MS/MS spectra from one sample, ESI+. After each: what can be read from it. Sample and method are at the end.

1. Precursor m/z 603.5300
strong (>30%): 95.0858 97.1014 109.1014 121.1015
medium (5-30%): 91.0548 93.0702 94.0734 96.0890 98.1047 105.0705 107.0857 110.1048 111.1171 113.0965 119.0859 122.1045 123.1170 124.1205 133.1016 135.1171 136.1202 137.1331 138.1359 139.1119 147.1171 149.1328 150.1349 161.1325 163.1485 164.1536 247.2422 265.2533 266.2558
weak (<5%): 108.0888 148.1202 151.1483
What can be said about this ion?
Low-mass fragments fit 163.1485 C12H19+, 161.1325 C12H17+, 149.1328 C11H17+, 147.1171 C11H15+, 137.1331 C10H17+, 135.1171 C10H15+, 133.1016 C10H13+, 123.1170 C9H15+, 121.1015 C9H13+, 119.0859 C9H11+, 113.0965 C7H13O+, 111.1171 C8H15+, 109.1014 C8H13+, 107.0857 C8H11+, 105.0705 C8H9+, 97.1014 C7H13+, 95.0858 C7H11+, 93.0702 C7H9+, 91.0548 C7H7+. Formula candidates: C34H71N2O6+ 0.16. Observed at 2940 s.

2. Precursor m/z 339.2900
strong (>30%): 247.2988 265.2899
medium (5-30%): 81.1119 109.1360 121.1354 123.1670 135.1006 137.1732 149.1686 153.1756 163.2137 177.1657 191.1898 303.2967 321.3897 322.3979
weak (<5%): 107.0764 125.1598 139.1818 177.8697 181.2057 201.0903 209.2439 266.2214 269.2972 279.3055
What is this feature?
Best ion formula, uncertain: C21H39O3+. Observed at 2950 s.

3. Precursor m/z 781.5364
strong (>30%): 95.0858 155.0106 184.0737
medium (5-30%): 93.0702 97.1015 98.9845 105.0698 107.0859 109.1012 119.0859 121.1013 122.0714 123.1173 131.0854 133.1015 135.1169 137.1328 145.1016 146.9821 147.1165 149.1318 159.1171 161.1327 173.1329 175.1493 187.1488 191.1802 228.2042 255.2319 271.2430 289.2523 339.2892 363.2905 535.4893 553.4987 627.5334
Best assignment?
Low-mass fragments fit 173.1329 C13H17+, 161.1327 C12H17+, 159.1171 C12H15+, 147.1165 C11H15+, 145.1016 C11H13+, 137.1328 C10H17+, 135.1169 C10H15+, 133.1015 C10H13+, 131.0854 C10H11+, 123.1173 C9H15+, 122.0714 C6H8N3+, 121.1013 C9H13+, 119.0859 C9H11+, 109.1012 C8H13+, 107.0859 C8H11+, 105.0698 C8H9+, 97.1015 C7H13+, 95.0858 C7H11+, 93.0702 C7H9+. Observed at 2955 s.

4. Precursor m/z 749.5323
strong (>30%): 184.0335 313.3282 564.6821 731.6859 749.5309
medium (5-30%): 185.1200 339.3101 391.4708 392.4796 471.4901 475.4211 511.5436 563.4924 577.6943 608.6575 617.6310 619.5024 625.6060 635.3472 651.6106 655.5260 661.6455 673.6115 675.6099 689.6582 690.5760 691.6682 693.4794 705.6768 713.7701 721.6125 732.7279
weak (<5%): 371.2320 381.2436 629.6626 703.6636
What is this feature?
Best ion formula, uncertain: C40H78O10P+. Another ion of the same compound would help confirm this. Much of the strong signal is not assigned to this ion. Observed at 2960 s.

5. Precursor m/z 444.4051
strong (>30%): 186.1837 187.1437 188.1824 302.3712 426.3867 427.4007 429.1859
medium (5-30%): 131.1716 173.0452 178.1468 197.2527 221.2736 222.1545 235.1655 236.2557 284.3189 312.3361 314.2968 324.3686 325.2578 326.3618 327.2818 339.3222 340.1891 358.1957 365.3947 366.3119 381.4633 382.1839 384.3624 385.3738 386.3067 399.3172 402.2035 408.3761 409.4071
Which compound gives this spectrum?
Best ion formula, uncertain: C26H54NO4+. Much of the strong signal is not assigned to this ion. Observed at 2964 s.

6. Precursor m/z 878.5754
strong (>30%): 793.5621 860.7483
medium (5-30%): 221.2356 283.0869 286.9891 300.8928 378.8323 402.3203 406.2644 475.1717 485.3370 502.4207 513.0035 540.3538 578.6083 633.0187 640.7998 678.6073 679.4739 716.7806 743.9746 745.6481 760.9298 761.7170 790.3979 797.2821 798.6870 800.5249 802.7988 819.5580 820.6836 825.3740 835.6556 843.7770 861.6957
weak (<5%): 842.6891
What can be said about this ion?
Best ion formula, uncertain: C45H85NO13P+. Observed at 2970 s.

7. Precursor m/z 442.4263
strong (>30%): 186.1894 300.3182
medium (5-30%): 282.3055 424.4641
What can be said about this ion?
Best ion formula, uncertain: C27H56NO3+. Much of the strong signal is not assigned to this ion. Observed at 2971 s.

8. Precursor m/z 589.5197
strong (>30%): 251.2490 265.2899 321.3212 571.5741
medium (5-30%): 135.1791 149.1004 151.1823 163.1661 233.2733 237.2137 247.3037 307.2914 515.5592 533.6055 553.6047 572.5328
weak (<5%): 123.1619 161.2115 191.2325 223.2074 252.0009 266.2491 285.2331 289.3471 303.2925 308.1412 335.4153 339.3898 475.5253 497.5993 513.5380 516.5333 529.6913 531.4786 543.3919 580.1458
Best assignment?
Best ion formula, uncertain: C38H69O4+. Observed at 2971 s.

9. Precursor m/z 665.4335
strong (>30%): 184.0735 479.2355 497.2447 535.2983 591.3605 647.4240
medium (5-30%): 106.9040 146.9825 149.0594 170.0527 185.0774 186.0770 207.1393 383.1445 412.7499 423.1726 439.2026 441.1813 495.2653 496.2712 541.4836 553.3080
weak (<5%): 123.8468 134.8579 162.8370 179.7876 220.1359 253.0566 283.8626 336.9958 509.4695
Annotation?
Losses from the precursor: H2O to 647.4240. Formula candidates: C43H57N2O4+ 0.41. Observed at 2975 s.

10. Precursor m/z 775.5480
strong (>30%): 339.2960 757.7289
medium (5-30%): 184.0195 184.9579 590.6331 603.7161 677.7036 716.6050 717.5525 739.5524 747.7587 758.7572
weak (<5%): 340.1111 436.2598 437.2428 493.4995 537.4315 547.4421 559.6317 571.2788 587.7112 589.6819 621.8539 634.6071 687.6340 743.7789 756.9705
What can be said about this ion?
Best ion formula, uncertain: C42H80O10P+. Much of the strong signal is not assigned to this ion. Observed at 2983 s.

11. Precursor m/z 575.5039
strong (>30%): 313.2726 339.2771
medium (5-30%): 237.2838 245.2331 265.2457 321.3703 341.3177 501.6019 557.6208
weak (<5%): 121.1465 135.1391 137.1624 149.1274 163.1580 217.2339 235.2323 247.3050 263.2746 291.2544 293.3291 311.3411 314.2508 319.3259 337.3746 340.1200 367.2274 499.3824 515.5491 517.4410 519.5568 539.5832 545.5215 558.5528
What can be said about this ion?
Best ion formula, uncertain: C37H67O4+. Observed at 2990 s.

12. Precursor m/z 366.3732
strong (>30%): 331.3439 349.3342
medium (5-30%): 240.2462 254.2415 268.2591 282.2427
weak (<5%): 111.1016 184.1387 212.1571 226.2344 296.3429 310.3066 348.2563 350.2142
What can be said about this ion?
Best ion formula, uncertain: C24H48NO+. Observed at 2991 s.

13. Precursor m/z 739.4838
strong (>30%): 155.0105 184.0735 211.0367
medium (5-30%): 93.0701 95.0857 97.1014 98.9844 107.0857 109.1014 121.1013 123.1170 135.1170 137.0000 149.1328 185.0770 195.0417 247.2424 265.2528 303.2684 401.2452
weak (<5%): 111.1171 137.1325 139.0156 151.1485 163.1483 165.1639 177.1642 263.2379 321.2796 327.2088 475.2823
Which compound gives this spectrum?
Low-mass fragments fit 149.1328 C11H17+, 135.1170 C10H15+, 123.1170 C9H15+, 121.1013 C9H13+, 109.1014 C8H13+, 107.0857 C8H11+, 97.1014 C7H13+, 95.0857 C7H11+, 93.0701 C7H9+. Observed at 2998 s.

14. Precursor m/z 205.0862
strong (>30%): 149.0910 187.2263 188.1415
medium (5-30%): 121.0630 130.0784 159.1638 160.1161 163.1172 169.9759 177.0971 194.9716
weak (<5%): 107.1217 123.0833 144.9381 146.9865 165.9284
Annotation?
Best ion formula, uncertain: C12H13O3+. A better scan would help confirm this. Much of the strong signal is not assigned to this ion. Observed at 3009 s.

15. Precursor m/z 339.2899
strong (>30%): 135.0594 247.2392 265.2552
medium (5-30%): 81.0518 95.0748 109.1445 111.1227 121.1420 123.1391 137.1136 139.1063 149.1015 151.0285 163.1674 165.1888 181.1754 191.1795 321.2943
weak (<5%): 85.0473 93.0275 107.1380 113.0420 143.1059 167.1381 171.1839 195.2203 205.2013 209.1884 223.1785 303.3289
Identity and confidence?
The ion is C21H39O3+. A better scan would help confirm this. Observed at 3012 s.

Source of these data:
Organism: Homo sapiens
Instrument: LTQ Orbitrap Velos
Study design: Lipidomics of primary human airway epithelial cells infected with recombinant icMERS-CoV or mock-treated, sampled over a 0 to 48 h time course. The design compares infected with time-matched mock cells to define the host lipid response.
Run details: extract: MPLEx chloroform/methanol, lipid phase; method: lipidomics, positive mode, LC-MS/MS, LTQ Orbitrap Velos; time: 0 h; material: primary human airway epithelial cells; treatment: mock infection
Study: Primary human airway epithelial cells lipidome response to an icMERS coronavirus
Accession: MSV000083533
